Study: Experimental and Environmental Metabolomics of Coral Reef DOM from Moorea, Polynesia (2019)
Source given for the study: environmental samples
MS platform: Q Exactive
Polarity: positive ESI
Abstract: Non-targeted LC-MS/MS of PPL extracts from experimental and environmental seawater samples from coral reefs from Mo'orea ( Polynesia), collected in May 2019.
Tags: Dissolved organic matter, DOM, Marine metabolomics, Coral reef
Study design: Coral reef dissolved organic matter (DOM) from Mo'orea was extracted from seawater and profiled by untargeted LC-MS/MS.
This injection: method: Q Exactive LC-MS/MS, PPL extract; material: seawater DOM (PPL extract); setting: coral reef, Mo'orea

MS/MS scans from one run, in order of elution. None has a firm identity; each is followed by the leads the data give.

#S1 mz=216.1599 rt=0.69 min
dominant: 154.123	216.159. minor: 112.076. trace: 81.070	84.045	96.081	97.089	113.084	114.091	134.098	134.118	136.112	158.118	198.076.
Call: C11H22NO3+; most likely C11H21NO3 as [M+H]+. No structure assigned.
Peak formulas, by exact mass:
112.076 = C6H10NO+
114.091 = C6H12NO+
134.118 = C6H16NO2+ (loss of C5H6O)
136.112 = C9H14N+ (loss of C2H8O3)
154.123 = C9H16NO+ (loss of C2H6O2)
216.159 = C11H22NO3+ precursor

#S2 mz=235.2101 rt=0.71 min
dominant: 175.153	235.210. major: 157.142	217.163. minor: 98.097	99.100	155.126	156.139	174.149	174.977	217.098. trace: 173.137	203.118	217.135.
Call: Composition C12H28NO3+; not identified further. What was isolated is the M+1 isotope of that ion.

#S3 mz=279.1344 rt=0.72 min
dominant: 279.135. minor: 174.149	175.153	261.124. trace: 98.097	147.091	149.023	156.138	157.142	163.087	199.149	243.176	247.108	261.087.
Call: Best ion formula, uncertain: C14H19N2O4+. This scan alone may not settle the call.
